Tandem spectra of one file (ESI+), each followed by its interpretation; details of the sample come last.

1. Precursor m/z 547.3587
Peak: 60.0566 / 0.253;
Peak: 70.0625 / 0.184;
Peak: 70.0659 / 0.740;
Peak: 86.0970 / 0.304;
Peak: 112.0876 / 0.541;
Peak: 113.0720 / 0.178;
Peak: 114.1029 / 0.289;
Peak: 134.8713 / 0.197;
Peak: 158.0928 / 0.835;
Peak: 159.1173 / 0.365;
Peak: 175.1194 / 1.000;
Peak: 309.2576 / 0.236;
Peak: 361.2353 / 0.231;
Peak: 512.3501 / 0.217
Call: Small ions: 159.1173 C12H15+, 158.0928 C6H12N3O2+, 114.1029 C5H12N3+, 86.0970 C5H12N+. Possible markers: 86.0970 (leucine or isoleucine immonium). It comes off at 4.1 min.

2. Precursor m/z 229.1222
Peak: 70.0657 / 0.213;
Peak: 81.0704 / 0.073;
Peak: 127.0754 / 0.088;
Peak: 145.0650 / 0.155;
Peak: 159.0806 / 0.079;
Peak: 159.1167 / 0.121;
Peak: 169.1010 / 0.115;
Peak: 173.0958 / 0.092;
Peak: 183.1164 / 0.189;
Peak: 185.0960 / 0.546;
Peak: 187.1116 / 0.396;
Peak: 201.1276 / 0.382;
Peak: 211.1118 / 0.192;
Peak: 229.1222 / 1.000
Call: Losses from the precursor: H2O to 211.1118, CO to 201.1276, C2H2O to 187.1116, CH2O2 to 183.1164. Small ions: 169.1010 C13H13+, 159.1167 C12H15+, 81.0704 C6H9+, 70.0657 C4H8N+. Possible markers: 70.0657 (proline immonium). It comes off at 4.0 min.

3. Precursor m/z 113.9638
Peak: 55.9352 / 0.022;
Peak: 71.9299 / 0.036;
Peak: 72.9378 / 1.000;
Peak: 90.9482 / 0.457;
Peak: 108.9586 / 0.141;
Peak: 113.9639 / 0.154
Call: Reads as iron adduct ion (FeC2H4NO+). Estimated probability 0.97. It comes off at 3.8 min.

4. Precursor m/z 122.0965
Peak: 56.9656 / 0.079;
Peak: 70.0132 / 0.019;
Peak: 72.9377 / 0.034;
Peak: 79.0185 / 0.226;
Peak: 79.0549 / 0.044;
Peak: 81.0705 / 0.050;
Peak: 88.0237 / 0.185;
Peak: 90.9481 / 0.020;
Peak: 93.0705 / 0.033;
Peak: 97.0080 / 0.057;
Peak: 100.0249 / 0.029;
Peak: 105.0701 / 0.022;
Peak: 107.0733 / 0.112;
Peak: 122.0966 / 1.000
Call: Likely formula C8H11N ([M+H]+, ion C8H12N+). It comes off at 4.1 min.

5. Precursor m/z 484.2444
Peak: 86.0971 / 0.053 = C5H12N+;
Peak: 90.0070 / 0.042;
Peak: 178.0845 / 0.036;
Peak: 194.1147 / 0.039;
Peak: 204.0402 / 0.040;
Peak: 212.9562 / 0.036;
Peak: 353.2458 / 0.104 = C22H31N3O+•;
Peak: 355.8499 / 0.039;
Peak: 359.1153 / 0.056;
Peak: 359.1598 / 1.000 = C19H23N2O5+ loss of C7H11NO;
Peak: 360.1629 / 0.115;
Peak: 371.2601 / 0.079;
Peak: 388.2517 / 0.050;
Peak: 484.2423 / 0.060 = precursor
Call: Best ion formula, uncertain: C26H34N3O6+. Estimated probability 0.75. It comes off at 3.7 min.

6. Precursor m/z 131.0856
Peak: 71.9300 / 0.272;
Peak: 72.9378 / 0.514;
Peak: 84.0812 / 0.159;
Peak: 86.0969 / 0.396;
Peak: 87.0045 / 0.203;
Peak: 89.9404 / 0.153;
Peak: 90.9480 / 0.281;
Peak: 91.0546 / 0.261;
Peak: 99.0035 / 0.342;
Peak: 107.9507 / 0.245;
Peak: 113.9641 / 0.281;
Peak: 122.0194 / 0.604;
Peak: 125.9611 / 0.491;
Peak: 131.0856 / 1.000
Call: Small ions: 91.0546 C7H7+. Possible markers: 91.0546 (benzyl or tropylium). It comes off at 3.9 min.

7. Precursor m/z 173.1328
Peak: 66.0881 / 0.037;
Peak: 81.0704 / 0.046 = C6H9+ loss of C7H8;
Peak: 105.0704 / 0.083 = C8H9+ loss of C5H8;
Peak: 106.0936 / 0.041;
Peak: 117.0699 / 0.073 = C9H9+ loss of C4H8;
Peak: 122.0194 / 0.189;
Peak: 131.0855 / 0.250 = C10H11+ loss of C3H6;
Peak: 133.0605 / 0.049;
Peak: 145.1013 / 0.276 = C11H13+ loss of C2H4;
Peak: 150.0139 / 0.294;
Peak: 158.1091 / 0.062 = C12H14+•;
Peak: 173.1325 / 1.000 = precursor
Call: The ion is C13H17+. Estimated probability 0.95. It comes off at 3.9 min.
Ranked candidates for C13H18O [M+H-H2O]+: 0.04 1,4,4-trimethyl-2,3-dihydronaphthalen-1-ol, CC1(C)CCC(C)(O)c2ccccc21; 0.04 2-(5,6,7,8-tetrahydronaphthalen-2-yl)propan-2-ol, CC(C)(O)c1ccc2c(c1)CCCC2; 0.03 2-(5,6,7,8-tetrahydronaphthalen-1-yl)propan-2-ol, CC(C)(O)c1cccc2c1CCCC2; 0.89 none of these

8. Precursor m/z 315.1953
Peak: 105.0701 / 0.299 = C8H9+;
Peak: 107.0859 / 0.388 = C8H11+;
Peak: 109.1015 / 0.272 = C8H13+;
Peak: 121.1013 / 0.344 = C9H13+ loss of C11H14O3;
Peak: 133.1013 / 0.316 = C10H13+ loss of C10H14O3;
Peak: 145.1012 / 0.368 = C11H13+ loss of C9H14O3;
Peak: 147.1167 / 0.505 = C11H15+ loss of C9H12O3;
Peak: 157.1009 / 0.269 = C12H13+ loss of C8H14O3;
Peak: 159.1167 / 0.297 = C12H15+ loss of C8H12O3;
Peak: 175.1115 / 0.415 = C12H15O+ loss of C8H12O2;
Peak: 241.1949 / 0.256 = C18H25+ loss of C2H2O3;
Peak: 269.1901 / 0.290 = C19H25O+ loss of CH2O2;
Peak: 297.2210 / 0.615;
Peak: 315.1954 / 1.000 = precursor
Call: The ion is C20H27O3+. Estimated probability 1.00. It comes off at 4.0 min.

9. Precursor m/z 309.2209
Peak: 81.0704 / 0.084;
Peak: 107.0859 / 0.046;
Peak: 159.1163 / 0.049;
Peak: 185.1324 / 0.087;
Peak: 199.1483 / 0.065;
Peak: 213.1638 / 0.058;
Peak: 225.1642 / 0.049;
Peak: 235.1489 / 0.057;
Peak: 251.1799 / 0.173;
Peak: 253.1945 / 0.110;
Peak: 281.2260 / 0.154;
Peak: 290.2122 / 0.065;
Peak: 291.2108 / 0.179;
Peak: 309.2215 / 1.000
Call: Losses from the precursor: H2O to 291.2108, CO to 281.2260. Small ions: 107.0859 C8H11+, 81.0704 C6H9+. It comes off at 4.0 min.

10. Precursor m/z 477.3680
Peak: 58.0232 / 0.047;
Peak: 69.0709 / 0.055 = C5H9+;
Peak: 72.0814 / 0.242 = C4H10N+;
Peak: 81.0705 / 0.118 = C6H9+;
Peak: 95.0862 / 0.083 = C7H11+;
Peak: 107.0858 / 0.089 = C8H11+;
Peak: 109.1015 / 0.171 = C8H13+;
Peak: 121.1014 / 0.067 = C9H13+;
Peak: 126.0911 / 0.128 = C7H12NO+;
Peak: 159.1160 / 0.061;
Peak: 460.3446 / 0.367;
Peak: 477.3710 / 1.000 = precursor
Call: Likely formula C28H48N2O4 ([M+H]+, ion C28H49N2O4+). Likely class: Steroids and steroid derivatives. Estimated probability 0.84. It comes off at 3.8 min.
Ranked candidates for C28H48N2O4 [M+H]+: 0.08 CC(C=CC(=O)NCCCCN)C1CCC2C3C(O)C(O)C4CC(O)CCC4(C)C3CCC12C (in silico); 0.04 CC(=CCC(=O)NCCCCN)C1CCC2C3C(O)CC4CC(O)CCC4(C)C3CC(O)C12C (in silico); 0.88 none of these

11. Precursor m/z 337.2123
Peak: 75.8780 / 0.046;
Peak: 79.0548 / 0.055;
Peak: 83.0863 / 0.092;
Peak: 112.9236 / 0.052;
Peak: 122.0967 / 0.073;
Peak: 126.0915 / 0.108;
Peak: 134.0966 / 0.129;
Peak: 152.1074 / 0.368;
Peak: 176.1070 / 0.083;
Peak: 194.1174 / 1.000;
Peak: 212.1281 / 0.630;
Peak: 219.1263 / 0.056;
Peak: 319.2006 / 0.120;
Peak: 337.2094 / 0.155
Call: Best ion formula, uncertain: C21H30NaO2+. This ion alone may not settle the call. Much of the strong signal is not assigned to this ion. It comes off at 3.7 min.

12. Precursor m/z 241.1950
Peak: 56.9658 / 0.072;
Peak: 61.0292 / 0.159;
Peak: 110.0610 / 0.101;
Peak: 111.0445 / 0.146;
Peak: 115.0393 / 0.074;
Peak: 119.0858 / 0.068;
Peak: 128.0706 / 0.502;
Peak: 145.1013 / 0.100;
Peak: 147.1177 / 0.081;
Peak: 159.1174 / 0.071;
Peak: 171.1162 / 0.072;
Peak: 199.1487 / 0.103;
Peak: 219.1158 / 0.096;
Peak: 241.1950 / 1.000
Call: The ion is C18H25+. This scan alone may not settle the call. It comes off at 4.1 min.

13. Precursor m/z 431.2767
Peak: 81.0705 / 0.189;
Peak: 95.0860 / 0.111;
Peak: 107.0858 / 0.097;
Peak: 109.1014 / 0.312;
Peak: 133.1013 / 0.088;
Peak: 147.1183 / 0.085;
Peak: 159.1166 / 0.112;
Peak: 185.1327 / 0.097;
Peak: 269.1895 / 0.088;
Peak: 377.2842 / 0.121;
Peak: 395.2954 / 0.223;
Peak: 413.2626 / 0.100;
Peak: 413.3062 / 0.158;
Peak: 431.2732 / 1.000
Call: Small ions: 159.1166 C12H15+, 133.1013 C10H13+, 109.1014 C8H13+, 107.0858 C8H11+, 95.0860 C7H11+, 81.0705 C6H9+. It comes off at 3.8 min.

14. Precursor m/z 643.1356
Peak: 70.0658 / 0.150 = C4H8N+;
Peak: 86.0969 / 0.074 = C5H12N+;
Peak: 173.1290 / 0.101 = C8H17N2O2+;
Peak: 229.1546 / 0.092 = C11H21N2O3+;
Peak: 259.2401 / 0.053;
Peak: 284.1609 / 0.069 = C13H22N3O4+;
Peak: 309.0607 / 0.056;
Peak: 333.0625 / 1.000;
Peak: 334.0673 / 0.094;
Peak: 448.2549 / 0.057;
Peak: 513.6714 / 0.065
Call: Likely Sulfadimethoxine, COc1cc(NS(=O)(=O)c2ccc(N)cc2)nc(OC)n1 (C12H14N4O4S, [2M+Na]+). Likely class: Benzene and substituted derivatives. This ion alone may not settle the call. Estimated probability 0.74. It comes off at 3.6 min.

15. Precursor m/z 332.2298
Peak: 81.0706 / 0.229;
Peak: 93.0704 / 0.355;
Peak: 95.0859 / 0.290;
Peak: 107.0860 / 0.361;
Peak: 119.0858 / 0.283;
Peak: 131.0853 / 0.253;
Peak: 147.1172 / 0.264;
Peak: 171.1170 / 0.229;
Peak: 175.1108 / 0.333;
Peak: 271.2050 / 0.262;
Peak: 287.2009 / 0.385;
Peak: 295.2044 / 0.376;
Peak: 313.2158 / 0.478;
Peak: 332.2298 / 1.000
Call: Best ion formula, uncertain: C21H31O3+. The selected precursor is its M+1 isotope peak. Estimated probability 0.84. It comes off at 4.1 min.

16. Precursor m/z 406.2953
Peak: 81.0706 / 0.079 = C6H9+;
Peak: 95.0859 / 0.204 = C7H11+;
Peak: 107.0861 / 0.076 = C8H11+;
Peak: 109.1014 / 0.130 = C8H13+;
Peak: 119.0856 / 0.127 = C9H11+;
Peak: 159.1171 / 0.091 = C12H15+;
Peak: 334.2256 / 0.130;
Peak: 351.2314 / 0.146;
Peak: 352.2334 / 0.092;
Peak: 353.2466 / 0.128;
Peak: 369.2425 / 0.223;
Peak: 370.2429 / 0.121;
Peak: 388.2851 / 0.175 = C24H38NO3+ loss of H2O;
Peak: 406.2977 / 1.000 = precursor
Call: Best ion formula, uncertain: C24H40NO4+. Estimated probability 0.88. It comes off at 3.7 min.
Ranked candidates for C24H36O4 [M+NH4]+: 0.13 CC(=O)OC1CCC2(C)C3CCC4(C)C(C(C)=O)CC(C)C4C3CC3OC32C1; 0.05 CC(=O)OC1CCC2(C)C3CCC4(C)C(CC(C)C4C(C)=O)C3CC3OC32C1; 0.82 none of these

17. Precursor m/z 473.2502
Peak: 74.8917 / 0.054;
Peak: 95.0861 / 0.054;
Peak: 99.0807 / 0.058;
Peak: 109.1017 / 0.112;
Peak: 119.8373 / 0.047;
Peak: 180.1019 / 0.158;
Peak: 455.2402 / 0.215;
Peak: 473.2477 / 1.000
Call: Losses from the precursor: H2O to 455.2402. Small ions: 109.1017 C8H13+, 99.0807 C6H11O+, 95.0861 C7H11+. Formula candidates: C22H37N2O9+ (score 0.30, explains 79%); C23H41N2O4S2+ (score 0.11, explains 79%). It comes off at 3.9 min.

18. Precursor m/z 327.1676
Peak: 95.0863 / 0.029;
Peak: 121.1014 / 0.026;
Peak: 148.0729 / 0.272 = C7H11NNaO+ loss of C10H13NO2;
Peak: 159.1163 / 0.038;
Peak: 168.1022 / 0.113 = C9H14NO2+ loss of C8H10NNaO;
Peak: 182.1180 / 0.041 = C10H16NO2+ loss of C7H8NNaO;
Peak: 184.0732 / 0.035;
Peak: 202.0837 / 1.000 = C10H13NNaO2+ loss of C7H11NO;
Peak: 203.0889 / 0.033;
Peak: 253.1943 / 0.087;
Peak: 256.1224 / 0.031;
Peak: 327.1704 / 0.110 = precursor
Call: Best ion formula, uncertain: C17H24N2NaO3+. Estimated probability 0.69. It comes off at 3.7 min.

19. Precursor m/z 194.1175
Peak: 56.9655 / 0.031;
Peak: 58.0659 / 0.170 = C3H8N+ loss of C8H8O2;
Peak: 81.0703 / 0.018;
Peak: 91.0543 / 0.021;
Peak: 93.0704 / 0.015;
Peak: 107.0495 / 0.029 = C7H7O+ loss of C4H9NO;
Peak: 133.1010 / 0.039 = C10H13+ loss of CH3NO2;
Peak: 135.0441 / 0.572 = C8H7O2+ loss of C3H9N;
Peak: 147.1164 / 0.028;
Peak: 153.0547 / 0.027;
Peak: 175.1110 / 0.025;
Peak: 189.0439 / 0.031;
Peak: 194.1175 / 1.000 = precursor
Call: Tentatively (4-carboxyphenyl)methyl-trimethylazanium, C[N+](C)(C)Cc1ccc(C(=O)O)cc1 (C11H16NO2, [M]+). Estimated probability 0.56. It comes off at 3.7 min.
Ranked candidates for C11H16NO2 [M]+: 0.56 (4-carboxyphenyl)methyl-trimethylazanium, C[N+](C)(C)Cc1ccc(C(=O)O)cc1; 0.06 (3-carboxyphenyl)methyl-trimethylazanium, C[N+](C)(C)Cc1cccc(C(=O)O)c1; 0.38 none of these

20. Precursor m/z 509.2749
Peak: 126.0915 / 0.026;
Peak: 144.0807 / 0.311 = C10H10N+;
Peak: 168.1018 / 0.134 = C9H14NO2+;
Peak: 180.1018 / 1.000 = C10H14NO2+;
Peak: 181.1055 / 0.044;
Peak: 217.0971 / 0.106 = C12H13N2O2+;
Peak: 293.1858 / 0.057 = C16H25N2O3+;
Peak: 305.1854 / 0.049 = C17H25N2O3+
Call: Best ion formula, uncertain: C28H37N4O5+. This ion alone may not settle the call. Estimated probability 0.53. It comes off at 3.9 min.

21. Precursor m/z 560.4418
Peak: 73.0810 / 0.045;
Peak: 100.0760 / 0.379 = C5H10NO+;
Peak: 112.0759 / 0.164 = C6H10NO+;
Peak: 430.3311 / 0.297 = C27H44NO3+ loss of C6H14N2O;
Peak: 431.3307 / 0.069 = C31H43O+ loss of C2H15N3O3;
Peak: 444.3525 / 0.059;
Peak: 477.2015 / 0.063;
Peak: 560.4424 / 1.000 = precursor
Call: Likely formula C33H57N3O4 ([M+H]+, ion C33H58N3O4+). Estimated probability 0.75. It comes off at 4.1 min.
Ranked candidates for C33H57N3O4 [M+H]+: 0.17 CC(=O)NCCCCNCCCNC(=O)CC=C(C)C1CCC2C3C(O)CC4CC(O)CCC4(C)C3CCC12C (in silico); 0.83 none of these

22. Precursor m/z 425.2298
Peak: 81.0706 / 0.035 = C6H9+;
Peak: 83.0857 / 0.028 = C6H11+;
Peak: 107.0859 / 0.033 = C8H11+;
Peak: 109.1013 / 0.024 = C8H13+;
Peak: 119.0855 / 0.037 = C9H11+;
Peak: 145.1008 / 0.029 = C11H13+;
Peak: 148.0731 / 0.064;
Peak: 159.1163 / 0.035 = C12H15+;
Peak: 282.1095 / 0.105;
Peak: 301.1887 / 0.044;
Peak: 370.2471 / 0.024;
Peak: 392.6643 / 0.025;
Peak: 407.2936 / 0.026;
Peak: 425.2303 / 1.000 = precursor
Call: The ion is C24H34NaO5+. Likely class: Steroids and steroid derivatives. This scan alone may not settle the call. Estimated probability 0.95. It comes off at 4.1 min.

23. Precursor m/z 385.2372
Peak: 95.0860 / 0.258 = C7H11+;
Peak: 107.0857 / 0.194 = C8H11+;
Peak: 135.1169 / 0.197 = C10H15+;
Peak: 145.1015 / 0.234 = C11H13+;
Peak: 159.1171 / 0.223 = C12H15+;
Peak: 169.1010 / 0.212 = C13H13+;
Peak: 175.1114 / 0.207 = C12H15O+;
Peak: 185.1325 / 0.246 = C14H17+;
Peak: 211.1480 / 0.308 = C16H19+ loss of C8H14O4;
Peak: 305.2267 / 0.250 = C23H29+ loss of CH4O4;
Peak: 323.2353 / 0.333;
Peak: 341.2472 / 0.246 = C23H33O2+ loss of CO2;
Peak: 351.2310 / 0.829;
Peak: 369.2426 / 1.000
Call: Best ion formula, uncertain: C24H33O4+. Estimated probability 0.73. It comes off at 3.8 min.

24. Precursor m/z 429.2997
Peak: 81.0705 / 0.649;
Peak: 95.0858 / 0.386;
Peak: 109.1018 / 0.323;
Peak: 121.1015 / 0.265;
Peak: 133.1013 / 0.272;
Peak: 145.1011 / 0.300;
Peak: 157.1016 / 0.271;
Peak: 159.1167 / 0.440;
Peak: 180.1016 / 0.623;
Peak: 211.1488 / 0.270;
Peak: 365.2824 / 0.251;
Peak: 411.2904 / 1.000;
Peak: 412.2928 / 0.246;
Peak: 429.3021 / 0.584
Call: Losses from the precursor: H2O to 411.2904. Small ions: 159.1167 C12H15+, 157.1016 C12H13+, 145.1011 C11H13+, 133.1013 C10H13+, 121.1015 C9H13+, 109.1018 C8H13+, 95.0858 C7H11+, 81.0705 C6H9+. It comes off at 4.0 min.

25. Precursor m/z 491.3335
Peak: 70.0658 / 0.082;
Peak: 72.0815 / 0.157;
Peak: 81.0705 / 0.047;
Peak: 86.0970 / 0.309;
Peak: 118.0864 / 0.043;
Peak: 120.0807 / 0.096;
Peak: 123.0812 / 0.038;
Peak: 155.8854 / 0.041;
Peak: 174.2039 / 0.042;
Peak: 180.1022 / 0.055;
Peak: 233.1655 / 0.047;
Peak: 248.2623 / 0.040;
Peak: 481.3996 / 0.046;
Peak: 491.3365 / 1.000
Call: Small ions: 123.0812 C8H11O+, 120.0807 C8H10N+, 118.0864 C5H12NO2+, 86.0970 C5H12N+, 81.0705 C6H9+, 72.0815 C4H10N+, 70.0658 C4H8N+. Possible markers: 120.0807 (phenylalanine immonium), 86.0970 (leucine or isoleucine immonium), 70.0658 (proline immonium). It comes off at 3.6 min.

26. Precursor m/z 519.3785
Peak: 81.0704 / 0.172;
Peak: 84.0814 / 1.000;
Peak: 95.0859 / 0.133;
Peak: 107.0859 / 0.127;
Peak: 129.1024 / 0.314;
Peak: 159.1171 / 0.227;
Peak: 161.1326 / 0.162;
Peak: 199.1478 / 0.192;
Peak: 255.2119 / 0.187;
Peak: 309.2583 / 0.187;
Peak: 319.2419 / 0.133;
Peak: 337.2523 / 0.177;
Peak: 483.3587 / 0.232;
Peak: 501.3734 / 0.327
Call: Losses from the precursor: 2 H2O to 483.3587. Small ions: 161.1326 C12H17+, 159.1171 C12H15+, 129.1024 C6H13N2O+, 107.0859 C8H11+, 95.0859 C7H11+, 84.0814 C5H10N+, 81.0704 C6H9+. Possible markers: 84.0814 (lysine or pipecolate immonium). It comes off at 4.0 min.

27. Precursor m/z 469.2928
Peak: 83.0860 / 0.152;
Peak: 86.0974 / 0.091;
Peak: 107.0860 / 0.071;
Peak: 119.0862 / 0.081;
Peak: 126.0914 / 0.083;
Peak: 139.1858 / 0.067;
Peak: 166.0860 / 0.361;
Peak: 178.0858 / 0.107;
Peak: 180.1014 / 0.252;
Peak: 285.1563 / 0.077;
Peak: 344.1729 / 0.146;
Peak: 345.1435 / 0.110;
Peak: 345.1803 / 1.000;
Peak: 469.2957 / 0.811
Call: The ion is C27H42NaO5+. This ion alone may not settle the call. Much of the strong signal is not assigned to this ion. It comes off at 3.9 min.

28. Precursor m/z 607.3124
Peak: 53.9841 / 0.062;
Peak: 86.0971 / 0.120 = C5H12N+;
Peak: 122.0525 / 0.067;
Peak: 140.0678 / 0.467;
Peak: 180.1016 / 1.000 = C10H14NO2+;
Peak: 257.1652 / 0.149 = C16H21N2O+;
Peak: 303.1709 / 0.294 = C17H23N2O3+;
Peak: 464.2159 / 0.107;
Peak: 480.0199 / 0.074;
Peak: 498.2387 / 0.087 = C30H32N3O4+ loss of C3H11NO3
Call: Best ion formula, uncertain: C33H43N4O7+. Estimated probability 0.72. It comes off at 3.9 min.

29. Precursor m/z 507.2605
Peak: 126.0914 / 0.068 = C7H12NO+;
Peak: 134.0452 / 0.077 = C4H8NO4+;
Peak: 154.0651 / 0.211 = C11H8N+;
Peak: 171.0917 / 1.000 = C11H11N2+;
Peak: 180.1018 / 0.312 = C10H14NO2+;
Peak: 203.0818 / 0.115 = C11H11N2O2+;
Peak: 215.0817 / 0.122 = C12H11N2O2+;
Peak: 235.1231 / 0.151 = C16H15N2+;
Peak: 249.1376 / 0.061;
Peak: 307.1435 / 0.082 = C19H19N2O2+;
Peak: 308.1519 / 0.079;
Peak: 309.1599 / 0.256 = C19H21N2O2+ loss of C9H14N2O3;
Peak: 382.1768 / 0.118 = C21H24N3O4+ loss of C7H11NO;
Peak: 434.2442 / 0.059 = C26H32N3O3+ loss of C2H3NO2
Call: Best ion formula, uncertain: C28H35N4O5+. Estimated probability 0.54. It comes off at 4.0 min.

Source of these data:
Organism or sample type: Rattus norvegicus
Acquired on: Q Exactive
Run details: sleep: sleep deprivation; method: C18 reverse phase, positive mode, Q Exactive; extract: methanol-water methanol-water (1:1); material: feces; treatment: prebiotic diet (GOS and polydextrose); strain: Sprague Dawley; latitude and longitude as deposited: 42.06 N, 87.67 W; time: time point 3
Study: ONR Primary - Stool and Plasma
Tags: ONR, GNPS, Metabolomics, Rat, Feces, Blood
